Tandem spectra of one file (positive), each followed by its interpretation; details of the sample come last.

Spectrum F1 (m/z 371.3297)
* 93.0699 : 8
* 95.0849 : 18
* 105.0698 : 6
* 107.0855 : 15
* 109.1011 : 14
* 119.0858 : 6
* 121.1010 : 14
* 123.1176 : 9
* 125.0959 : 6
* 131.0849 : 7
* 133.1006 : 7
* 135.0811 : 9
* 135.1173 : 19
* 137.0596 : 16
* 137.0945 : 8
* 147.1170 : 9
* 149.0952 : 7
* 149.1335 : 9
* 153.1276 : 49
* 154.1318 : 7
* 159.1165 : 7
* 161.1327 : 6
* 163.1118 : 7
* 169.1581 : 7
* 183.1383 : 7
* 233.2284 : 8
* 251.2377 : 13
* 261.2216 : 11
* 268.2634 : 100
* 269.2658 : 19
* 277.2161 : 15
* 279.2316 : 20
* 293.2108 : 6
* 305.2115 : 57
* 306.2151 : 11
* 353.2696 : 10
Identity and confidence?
Fragments with one fitting formula: 163.1118 C11H15O+, 161.1327 C12H17+, 159.1165 C12H15+, 153.1276 C10H17O+, 147.1170 C11H15+, 135.1173 C10H15+, 135.0811 C9H11O+, 133.1006 C10H13+, 131.0849 C10H11+, 121.1010 C9H13+, 119.0858 C9H11+, 109.1011 C8H13+, 107.0855 C8H11+, 105.0698 C8H9+, 95.0849 C7H11+, 93.0699 C7H9+. Retention 23.1 min.

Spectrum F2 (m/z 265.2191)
* 91.0542 : 21 = C7H7+ (loss of C10H22O2)
* 93.0696 : 48 = C7H9+ (loss of C10H20O2)
* 95.0855 : 100 = C7H11+ (loss of C10H18O2)
* 96.0891 : 9
* 97.0643 : 6 = C6H9O+ (loss of C11H20O)
* 97.1007 : 7 = C7H13+ (loss of C10H16O2)
* 105.0689 : 10 = C8H9+ (loss of C9H20O2)
* 107.0855 : 41 = C8H11+ (loss of C9H18O2)
* 109.1010 : 66 = C8H13+ (loss of C9H16O2)
* 110.1051 : 6
* 117.0696 : 7 = C9H9+ (loss of C8H20O2)
* 119.0852 : 14 = C9H11+ (loss of C8H18O2)
* 121.1014 : 59 = C9H13+ (loss of C8H16O2)
* 122.1047 : 7
* 123.1167 : 38 = C9H15+ (loss of C8H14O2)
* 131.0854 : 21 = C10H11+ (loss of C7H18O2)
* 133.1013 : 21 = C10H13+ (loss of C7H16O2)
* 135.0803 : 9 = C9H11O+ (loss of C8H18O)
* 135.1172 : 65 = C10H15+ (loss of C7H14O2)
* 136.1199 : 9
* 137.0961 : 6 = C9H13O+ (loss of C8H16O)
* 137.1326 : 16 = C10H17+ (loss of C7H12O2)
* 145.1006 : 21 = C11H13+ (loss of C6H16O2)
* 147.1168 : 15 = C11H15+ (loss of C6H14O2)
* 149.0962 : 19 = C10H13O+ (loss of C7H16O)
* 149.1324 : 35 = C11H17+ (loss of C6H12O2)
* 151.1123 : 7 = C10H15O+ (loss of C7H14O)
* 159.1170 : 19
* 163.1118 : 23 = C11H15O+ (loss of C6H14O)
* 173.1318 : 8
* 177.1270 : 9 = C12H17O+ (loss of C5H12O)
* 189.1632 : 10 = C14H21+ (loss of C3H8O2)
* 191.1798 : 16 = C14H23+ (loss of C3H6O2)
* 205.1950 : 7 = C15H25+ (loss of C2H4O2)
* 215.1809 : 18
* 233.1906 : 8 = C16H25O+ (loss of CH4O)
Best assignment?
Tentatively the lipid FA 16:3 methyl ester (C17H28O2, [M+H]+). Retention 23.3 min.

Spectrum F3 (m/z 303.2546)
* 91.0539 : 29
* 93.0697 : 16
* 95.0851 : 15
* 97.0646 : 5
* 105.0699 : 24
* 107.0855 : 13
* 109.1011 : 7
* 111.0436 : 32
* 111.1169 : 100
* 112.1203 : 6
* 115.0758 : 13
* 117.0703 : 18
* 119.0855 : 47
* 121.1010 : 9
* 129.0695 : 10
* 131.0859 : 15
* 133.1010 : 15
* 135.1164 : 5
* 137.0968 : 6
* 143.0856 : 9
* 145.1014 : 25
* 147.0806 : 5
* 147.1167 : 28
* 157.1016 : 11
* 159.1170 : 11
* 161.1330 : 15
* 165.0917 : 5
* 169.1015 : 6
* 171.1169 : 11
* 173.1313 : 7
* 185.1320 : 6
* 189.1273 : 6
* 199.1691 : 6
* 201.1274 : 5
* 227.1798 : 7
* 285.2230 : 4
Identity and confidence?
Ranked ion formulas (unconfirmed): C17H35O4+ (score 0.86, explains 96%). The first would be C17H34O4 as [M+H]+. Assuming C17H35O4+: fragment formulas: 199.1691 C12H23O2+, 161.1330 C12H17+, 159.1170 C12H15+, 147.1167 C11H15+, 145.1014 C11H13+, 137.0968 C9H13O+, 135.1164 C10H15+, 133.1010 C10H13+, 131.0859 C10H11+, 121.1010 C9H13+, 119.0855 C9H11+, 117.0703 C9H9+, 115.0758 C6H11O2+, 111.1169 C8H15+, 111.0436 C6H7O2+, 109.1011 C8H13+, 107.0855 C8H11+, 105.0699 C8H9+, 97.0646 C6H9O+, 95.0851 C7H11+, 93.0697 C7H9+, 91.0539 C7H7+. Retention 23.5 min.

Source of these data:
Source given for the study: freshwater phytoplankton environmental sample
Acquired on: impact
Method: C18 reversed-phase, ESI positive, Bruker Impact HD QTOF
Setting: eutrophic fishpond
Material: plankton net biomass from pond surface water
Extract: 75% methanol in water
Project: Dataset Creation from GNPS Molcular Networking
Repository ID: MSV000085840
